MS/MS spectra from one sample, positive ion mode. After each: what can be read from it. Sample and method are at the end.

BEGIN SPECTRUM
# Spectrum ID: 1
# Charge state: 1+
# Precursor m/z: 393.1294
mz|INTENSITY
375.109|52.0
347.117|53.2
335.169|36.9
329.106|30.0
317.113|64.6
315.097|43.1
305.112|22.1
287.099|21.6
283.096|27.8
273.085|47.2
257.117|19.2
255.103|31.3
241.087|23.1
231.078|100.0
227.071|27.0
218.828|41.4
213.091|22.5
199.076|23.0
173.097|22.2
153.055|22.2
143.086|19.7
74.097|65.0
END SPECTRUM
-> Neutral losses: C6H10O5 to 231.078. By mass alone: 153.055 C8H9O3+, 143.086 C11H11+, 74.097 C4H12N+. RT 147 s.

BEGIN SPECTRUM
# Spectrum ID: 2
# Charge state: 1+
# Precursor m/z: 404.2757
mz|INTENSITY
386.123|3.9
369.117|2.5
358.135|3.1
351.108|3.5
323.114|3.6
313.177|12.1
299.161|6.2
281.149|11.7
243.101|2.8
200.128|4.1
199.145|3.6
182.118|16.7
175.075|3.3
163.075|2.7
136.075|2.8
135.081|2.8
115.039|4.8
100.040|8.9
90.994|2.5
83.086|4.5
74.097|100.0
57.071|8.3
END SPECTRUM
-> By mass alone: 100.040 C4H6NO2+, 74.097 C4H12N+. Candidate ion formulas, none certain: C19H38N3O6+, score 0.20. RT 201 s.

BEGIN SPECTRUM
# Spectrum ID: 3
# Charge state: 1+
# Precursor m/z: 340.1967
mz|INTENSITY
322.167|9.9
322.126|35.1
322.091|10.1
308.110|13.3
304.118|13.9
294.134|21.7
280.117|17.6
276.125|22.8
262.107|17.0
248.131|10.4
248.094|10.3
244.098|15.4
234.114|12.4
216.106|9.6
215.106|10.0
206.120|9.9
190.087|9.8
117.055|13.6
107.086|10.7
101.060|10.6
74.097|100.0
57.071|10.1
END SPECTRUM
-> Best ion formula, uncertain: C14H30NO8+. This spectrum alone may not be enough to confirm it. RT 218 s.

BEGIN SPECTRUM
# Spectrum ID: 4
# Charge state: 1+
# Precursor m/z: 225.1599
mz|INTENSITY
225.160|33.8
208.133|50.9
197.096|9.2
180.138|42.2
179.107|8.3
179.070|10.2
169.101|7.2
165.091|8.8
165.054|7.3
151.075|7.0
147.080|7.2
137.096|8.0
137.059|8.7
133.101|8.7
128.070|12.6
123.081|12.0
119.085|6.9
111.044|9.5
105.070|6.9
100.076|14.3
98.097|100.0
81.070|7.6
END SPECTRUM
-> Tentatively N',N'-bis(prop-2-enyl)hexanediamide, C=CCN(CC=C)C(=O)CCCCC(N)=O (C12H20N2O2, [M+H]+). RT 219 s.
Assigned peaks: 81.070 C6H9+ loss of C6H12N2O2; 98.097 C6H12N+ loss of C6H9NO2; 100.076 C5H10NO+ loss of C7H11NO; 105.070 C8H9+ loss of C4H12N2O2; 111.044 C6H7O2+ loss of C6H14N2; 119.085 C9H11+ loss of C3H10N2O2; 123.081 C8H11O+ loss of C4H10N2O; 128.070 C6H10NO2+ loss of C6H11N; 133.101 C10H13+ loss of C2H8N2O2; 137.059 C8H9O2+ loss of C4H12N2; 137.096 C9H13O+ loss of C3H8N2O; 147.080 C10H11O+ loss of C2H10N2O; 151.075 C9H11O2+ loss of C3H10N2; 165.091 C10H13O2+ loss of C2H8N2; 179.107 C11H15O2+ loss of CH6N2; 180.138 C11H18NO+ loss of CH3NO; 208.133 C12H18NO2+ loss of NH3; 225.160 C12H21N2O2+ (precursor)
Ranked candidates for C12H20N2O2 [M+H]+: 0.55 N',N'-bis(prop-2-enyl)hexanediamide, C=CCN(CC=C)C(=O)CCCCC(N)=O; 0.04 6-(7-azabicyclo[4.1.0]heptan-7-yl)-6-oxohexanamide, NC(=O)CCCCC(=O)N1C2CCCCC21; 0.41 other

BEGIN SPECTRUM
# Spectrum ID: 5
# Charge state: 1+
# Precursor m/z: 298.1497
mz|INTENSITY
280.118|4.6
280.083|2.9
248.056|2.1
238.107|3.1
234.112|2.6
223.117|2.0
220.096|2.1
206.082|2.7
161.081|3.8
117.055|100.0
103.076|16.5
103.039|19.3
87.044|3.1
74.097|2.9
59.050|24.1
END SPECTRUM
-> Tentatively COC(=O)COCCOCCOCCOCC(=O)O (C11H20O8, [M+NH4]+). Class: Carboxylic acids and derivatives. RT 163 s.
Assigned peaks: 59.050 C3H7O+; 103.039 C4H7O3+ loss of C7H17NO5; 103.076 C5H11O2+ loss of C6H13NO6; 117.055 C5H9O3+ loss of C6H15NO5
Ranked candidates for C11H20O8 [M+NH4]+: 0.53 COC(=O)COCCOCCOCCOCC(=O)O; 0.47 other

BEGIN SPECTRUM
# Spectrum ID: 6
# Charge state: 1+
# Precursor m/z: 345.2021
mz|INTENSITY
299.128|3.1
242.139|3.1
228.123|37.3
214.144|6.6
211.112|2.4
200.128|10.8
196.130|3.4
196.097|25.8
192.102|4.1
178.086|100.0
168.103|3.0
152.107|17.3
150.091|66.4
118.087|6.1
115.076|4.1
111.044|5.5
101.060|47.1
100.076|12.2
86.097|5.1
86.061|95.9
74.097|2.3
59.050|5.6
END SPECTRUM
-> Likely formula C16H28N2O6 ([M+H]+, ion C16H29N2O6+). RT 224 s.
Assigned peaks: 59.050 C3H7O+; 86.061 C4H8NO+; 86.097 C5H12N+; 100.076 C5H10NO+; 101.060 C5H9O2+; 111.044 C6H7O2+; 115.076 C6H11O2+; 118.087 C5H12NO2+; 150.091 C9H12NO+ loss of C7H17NO5; 152.107 C9H14NO+ loss of C7H15NO5; 178.086 C10H12NO2+ loss of C6H17NO4; 196.097 C10H14NO3+ loss of C6H15NO3; 200.128 C10H18NO3+ loss of C6H11NO3; 214.144 C11H20NO3+ loss of C5H9NO3; 228.123 C11H18NO4+ loss of C5H11NO2
Ranked candidates for C16H28N2O6 [M+H]+: 0.24 O=C(O)CCCNC(=O)CCCCCCC(=O)NCCCC(=O)O; 0.05 COC(=O)CCCNC(=O)CCCCC(=O)NCCCC(=O)OC (in silico); 0.03 CC(C)C(NC(=O)CCCCC(=O)NC(C(=O)O)C(C)C)C(=O)O; 0.68 other

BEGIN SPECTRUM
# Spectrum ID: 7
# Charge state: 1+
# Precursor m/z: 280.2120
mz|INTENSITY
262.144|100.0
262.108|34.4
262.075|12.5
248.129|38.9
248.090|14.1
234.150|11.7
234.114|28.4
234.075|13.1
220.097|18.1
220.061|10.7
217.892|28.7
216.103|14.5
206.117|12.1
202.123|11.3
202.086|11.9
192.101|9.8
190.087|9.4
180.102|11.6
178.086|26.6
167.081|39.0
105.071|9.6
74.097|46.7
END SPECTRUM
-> Best ion formula, uncertain: C13H30NO5+. This spectrum alone may not be enough to confirm it. RT 153 s.

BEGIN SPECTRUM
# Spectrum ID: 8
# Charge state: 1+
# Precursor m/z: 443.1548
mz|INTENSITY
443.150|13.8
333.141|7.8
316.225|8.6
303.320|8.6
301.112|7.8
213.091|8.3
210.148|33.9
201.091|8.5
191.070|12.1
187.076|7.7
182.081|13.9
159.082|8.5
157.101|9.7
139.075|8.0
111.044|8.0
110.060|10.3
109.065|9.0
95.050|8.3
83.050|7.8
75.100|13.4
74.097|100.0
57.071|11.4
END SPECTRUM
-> By mass alone: 157.101 C12H13+, 110.060 C6H8NO+, 109.065 C7H9O+, 95.050 C6H7O+, 74.097 C4H12N+. RT 182 s.

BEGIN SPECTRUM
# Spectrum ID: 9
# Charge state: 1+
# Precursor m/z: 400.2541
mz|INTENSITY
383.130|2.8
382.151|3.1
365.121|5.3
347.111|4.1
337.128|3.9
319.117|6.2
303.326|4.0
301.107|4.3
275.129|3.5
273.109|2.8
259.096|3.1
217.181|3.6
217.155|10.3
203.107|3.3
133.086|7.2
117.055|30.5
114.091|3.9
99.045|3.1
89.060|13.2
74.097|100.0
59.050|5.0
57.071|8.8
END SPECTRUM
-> Candidate ion formulas, none certain: C17H38NO9+, score 0.57. Assuming C17H38NO9+: main product ions: 133.086 C6H13O3+, 117.055 C5H9O3+, 89.060 C4H9O2+, 59.050 C3H7O+, 57.071 C4H9+. RT 199 s.

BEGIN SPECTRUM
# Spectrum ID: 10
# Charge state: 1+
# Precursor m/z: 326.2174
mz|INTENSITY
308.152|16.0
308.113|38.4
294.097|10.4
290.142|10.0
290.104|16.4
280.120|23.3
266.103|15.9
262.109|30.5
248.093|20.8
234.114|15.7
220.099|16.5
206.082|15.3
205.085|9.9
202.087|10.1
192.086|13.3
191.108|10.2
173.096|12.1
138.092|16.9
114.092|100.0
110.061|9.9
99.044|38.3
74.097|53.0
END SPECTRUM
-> By mass alone: 114.092 C6H12NO+, 110.061 C6H8NO+, 99.044 C5H7O2+. RT 183 s.

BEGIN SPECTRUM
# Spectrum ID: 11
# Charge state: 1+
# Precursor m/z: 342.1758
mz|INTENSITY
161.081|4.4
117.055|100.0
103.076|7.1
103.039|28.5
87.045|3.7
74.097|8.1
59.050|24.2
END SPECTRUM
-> Tentatively COC(=O)COCCOCCOCCOCCOCC(=O)O (C13H24O9, [M+NH4]+). Class: Carboxylic acids and derivatives. RT 187 s.
Assigned peaks: 59.050 C3H7O+; 103.039 C4H7O3+; 103.076 C5H11O2+; 117.055 C5H9O3+; 161.081 C7H13O4+ loss of C6H15NO5
Ranked candidates for C13H24O9 [M+NH4]+: 0.59 COC(=O)COCCOCCOCCOCCOCC(=O)O; 0.41 other

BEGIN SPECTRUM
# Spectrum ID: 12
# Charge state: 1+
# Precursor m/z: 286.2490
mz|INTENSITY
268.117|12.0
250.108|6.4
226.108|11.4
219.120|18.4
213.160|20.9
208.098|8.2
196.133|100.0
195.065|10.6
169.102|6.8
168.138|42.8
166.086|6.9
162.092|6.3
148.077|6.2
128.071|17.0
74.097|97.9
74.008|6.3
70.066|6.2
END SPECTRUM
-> By mass alone: 128.071 C6H10NO2+, 74.097 C4H12N+. RT 196 s.

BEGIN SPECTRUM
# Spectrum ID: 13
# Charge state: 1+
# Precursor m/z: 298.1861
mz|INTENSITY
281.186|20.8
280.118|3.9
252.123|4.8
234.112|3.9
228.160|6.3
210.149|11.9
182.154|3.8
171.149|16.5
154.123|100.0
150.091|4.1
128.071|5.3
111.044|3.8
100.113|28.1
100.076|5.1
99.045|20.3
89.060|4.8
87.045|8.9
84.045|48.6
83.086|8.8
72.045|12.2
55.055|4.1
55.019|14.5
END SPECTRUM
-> Best ion formula, uncertain: C12H28NO7+. RT 183 s.
Assigned peaks: 55.019 C3H3O+; 55.055 C4H7+; 83.086 C6H11+; 87.045 C4H7O2+; 89.060 C4H9O2+; 99.045 C5H7O2+ loss of C7H21NO5; 150.091 C9H12NO+ loss of C3H16O6; 154.123 C9H16NO+ loss of C3H12O6

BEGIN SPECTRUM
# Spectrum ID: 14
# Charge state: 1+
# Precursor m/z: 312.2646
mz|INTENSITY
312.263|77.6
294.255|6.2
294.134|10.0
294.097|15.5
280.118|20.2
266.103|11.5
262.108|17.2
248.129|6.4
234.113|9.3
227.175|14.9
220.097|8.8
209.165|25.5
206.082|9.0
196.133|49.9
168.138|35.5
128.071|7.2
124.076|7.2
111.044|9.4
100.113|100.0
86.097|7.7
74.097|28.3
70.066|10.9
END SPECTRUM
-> By mass alone: 128.071 C6H10NO2+, 111.044 C6H7O2+, 100.113 C6H14N+, 86.097 C5H12N+, 74.097 C4H12N+, 70.066 C4H8N+. RT 169 s.

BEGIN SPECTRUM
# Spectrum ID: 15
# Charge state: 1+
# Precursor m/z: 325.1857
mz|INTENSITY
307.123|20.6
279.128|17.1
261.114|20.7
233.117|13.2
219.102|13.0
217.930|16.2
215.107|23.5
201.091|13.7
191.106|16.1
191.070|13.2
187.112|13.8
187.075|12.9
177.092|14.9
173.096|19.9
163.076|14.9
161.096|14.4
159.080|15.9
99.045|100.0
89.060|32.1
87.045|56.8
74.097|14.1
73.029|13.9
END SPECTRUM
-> Likely formula C14H28O8 ([M+H]+, ion C14H29O8+). RT 204 s.
Assigned peaks: 73.029 C3H5O2+; 87.045 C4H7O2+; 89.060 C4H9O2+; 99.045 C5H7O2+; 159.080 C11H11O+ loss of C3H18O7; 161.096 C11H13O+ loss of C3H16O7; 163.076 C10H11O2+ loss of C4H18O6; 173.096 C12H13O+ loss of C2H16O7; 177.092 C11H13O2+ loss of C3H16O6; 191.106 C12H15O2+ loss of C2H14O6
Ranked candidates for C14H28O8 [M+H]+: 0.09 COC(=O)CCOCCOCCOCCOCCOCCO; 0.07 formylmethyl hexaethylene glycol, O=CCOCCOCCOCCOCCOCCOCCO; 0.84 other

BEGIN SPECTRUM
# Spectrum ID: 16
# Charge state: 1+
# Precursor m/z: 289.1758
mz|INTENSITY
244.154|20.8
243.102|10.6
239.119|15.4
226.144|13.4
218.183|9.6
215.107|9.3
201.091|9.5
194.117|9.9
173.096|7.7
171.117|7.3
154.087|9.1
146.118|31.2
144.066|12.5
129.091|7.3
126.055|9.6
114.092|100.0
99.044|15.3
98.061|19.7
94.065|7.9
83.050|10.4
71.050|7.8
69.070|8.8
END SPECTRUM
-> Likely formula C13H24N2O5 ([M+H]+, ion C13H25N2O5+). RT 185 s.
Assigned peaks: 69.070 C5H9+; 71.050 C4H7O+; 83.050 C5H7O+; 94.065 C6H8N+ loss of C7H17NO5; 98.061 C5H8NO+ loss of C8H17NO4; 99.044 C5H7O2+ loss of C8H18N2O3; 114.092 C6H12NO+ loss of C7H13NO4; 126.055 C6H8NO2+ loss of C7H17NO3; 129.091 C7H13O2+ loss of C6H12N2O3; 144.066 C6H10NO3+ loss of C7H15NO2; 146.118 C7H16NO2+ loss of C6H9NO3; 154.087 C8H12NO2+ loss of C5H13NO3; 173.096 C12H13O+ loss of CH12N2O4; 226.144 C12H20NO3+ loss of CH5NO2; 244.154 C12H22NO4+ loss of CH3NO

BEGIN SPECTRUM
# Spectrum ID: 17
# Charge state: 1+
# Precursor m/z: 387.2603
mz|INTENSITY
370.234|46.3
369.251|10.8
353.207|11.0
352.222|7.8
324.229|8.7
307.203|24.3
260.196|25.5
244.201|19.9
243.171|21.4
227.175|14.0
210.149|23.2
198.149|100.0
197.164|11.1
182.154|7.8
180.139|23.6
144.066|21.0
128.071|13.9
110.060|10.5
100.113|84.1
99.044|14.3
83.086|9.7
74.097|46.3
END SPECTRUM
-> Likely formula C18H34N4O5 ([M+H]+, ion C18H35N4O5+). RT 148 s.
Assigned peaks: 74.097 C4H12N+; 83.086 C6H11+; 99.044 C5H7O2+; 100.113 C6H14N+; 110.060 C6H8NO+; 128.071 C6H10NO2+; 144.066 C6H10NO3+; 180.139 C11H18NO+; 182.154 C11H20NO+; 197.164 C11H21N2O+ loss of C7H14N2O4; 198.149 C11H20NO2+ loss of C7H15N3O3; 210.149 C12H20NO2+ loss of C6H15N3O3; 227.175 C12H23N2O2+ loss of C6H12N2O3; 243.171 C12H23N2O3+ loss of C6H12N2O2; 307.203 C17H27N2O3+ loss of CH8N2O2; 324.229 C17H30N3O3+ loss of CH5NO2; 369.251 C18H33N4O4+ loss of H2O

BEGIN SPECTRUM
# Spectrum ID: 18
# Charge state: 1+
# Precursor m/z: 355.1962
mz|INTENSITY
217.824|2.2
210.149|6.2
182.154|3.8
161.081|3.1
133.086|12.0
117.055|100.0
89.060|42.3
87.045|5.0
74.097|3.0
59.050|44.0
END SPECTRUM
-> Tentatively COC(=O)COCCOCCOCCOCCOCCOCCO (C15H30O9, [M+H]+). Class: Carboxylic acids and derivatives. RT 198 s.
Assigned peaks: 59.050 C3H7O+; 87.045 C4H7O2+; 89.060 C4H9O2+; 117.055 C5H9O3+; 133.086 C6H13O3+
Ranked candidates for C15H30O9 [M+H]+: 0.60 COC(=O)COCCOCCOCCOCCOCCOCCO; 0.40 other

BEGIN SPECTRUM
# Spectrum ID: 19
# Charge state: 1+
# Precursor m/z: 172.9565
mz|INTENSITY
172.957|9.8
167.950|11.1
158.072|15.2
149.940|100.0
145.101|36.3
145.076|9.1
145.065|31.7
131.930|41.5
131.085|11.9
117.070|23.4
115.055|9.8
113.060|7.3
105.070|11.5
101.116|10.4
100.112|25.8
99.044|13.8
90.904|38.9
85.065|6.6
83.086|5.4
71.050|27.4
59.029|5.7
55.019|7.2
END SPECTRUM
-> Reads as inorganic or metal-containing ion. RT 144 s.

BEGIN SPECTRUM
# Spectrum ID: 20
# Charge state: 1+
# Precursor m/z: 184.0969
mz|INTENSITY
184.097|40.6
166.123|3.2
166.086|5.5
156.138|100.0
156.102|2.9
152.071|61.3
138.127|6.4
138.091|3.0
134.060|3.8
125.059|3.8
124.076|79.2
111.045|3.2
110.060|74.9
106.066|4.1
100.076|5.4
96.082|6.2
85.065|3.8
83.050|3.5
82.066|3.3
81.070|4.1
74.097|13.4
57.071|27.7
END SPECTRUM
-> The ion is C9H14NO3+. RT 170 s.
Assigned peaks: 57.071 C4H9+ loss of C5H5NO3; 81.070 C6H9+ loss of C3H5NO3; 96.082 C6H10N+ loss of C3H4O3; 100.076 C5H10NO+ loss of C4H4O2; 106.066 C7H8N+ loss of C2H6O3; 110.060 C6H8NO+ loss of C3H6O2; 124.076 C7H10NO+ loss of C2H4O2; 152.071 C8H10NO2+ loss of CH4O; 166.086 C9H12NO2+ loss of H2O; 184.097 C9H14NO3+ (precursor)

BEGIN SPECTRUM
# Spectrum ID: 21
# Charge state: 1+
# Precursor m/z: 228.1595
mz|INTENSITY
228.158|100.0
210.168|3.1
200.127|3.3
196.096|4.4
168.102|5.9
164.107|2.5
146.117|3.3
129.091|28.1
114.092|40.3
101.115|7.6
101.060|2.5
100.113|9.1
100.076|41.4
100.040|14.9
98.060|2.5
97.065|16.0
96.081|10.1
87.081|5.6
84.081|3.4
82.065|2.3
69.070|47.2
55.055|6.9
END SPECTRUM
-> Candidate ion formulas, none certain: C12H22NO3+, score 0.84. Top candidate: [M+H]+ of C12H21NO3. Assuming C12H22NO3+: assigned ions: 168.102 C9H14NO2+, 164.107 C10H14NO+, 146.117 C7H16NO2+, 129.091 C7H13O2+, 114.092 C6H12NO+, 101.060 C5H9O2+, 100.113 C6H14N+, 100.076 C5H10NO+, 100.040 C4H6NO2+, 98.060 C5H8NO+, 97.065 C6H9O+, 96.081 C6H10N+, 87.081 C5H11O+, 84.081 C5H10N+, 82.065 C5H8N+, 69.070 C5H9+, 55.055 C4H7+. RT 207 s.

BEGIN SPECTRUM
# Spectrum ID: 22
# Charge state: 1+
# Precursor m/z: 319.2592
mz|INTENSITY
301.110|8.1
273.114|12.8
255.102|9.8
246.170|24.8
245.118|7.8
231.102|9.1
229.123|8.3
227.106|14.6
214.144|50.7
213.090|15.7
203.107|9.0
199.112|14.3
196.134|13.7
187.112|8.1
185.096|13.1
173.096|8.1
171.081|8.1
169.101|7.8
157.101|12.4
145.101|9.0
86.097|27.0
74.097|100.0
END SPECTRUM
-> Best ion formula, uncertain: C16H35N2O4+. RT 204 s.
Assigned peaks: 74.097 C4H12N+; 86.097 C5H12N+; 145.101 C11H13+ loss of C5H22N2O4; 157.101 C12H13+ loss of C4H22N2O4; 169.101 C13H13+ loss of C3H22N2O4; 173.096 C12H13O+ loss of C4H22N2O3; 246.170 C12H24NO4+ loss of C4H11N

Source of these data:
Source given for the study: environmental samples
Instrument: Q Exactive HF
Preparation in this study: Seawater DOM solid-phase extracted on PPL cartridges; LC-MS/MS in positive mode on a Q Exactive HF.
Extract: PPL solid-phase extraction
Setting: incubation experiment E3
Method: LC-MS/MS positive mode, Q Exactive HF
Material: seawater dissolved organic matter
Dataset: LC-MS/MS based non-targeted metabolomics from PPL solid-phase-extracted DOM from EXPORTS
Tags: DOM, LC-MS/MS
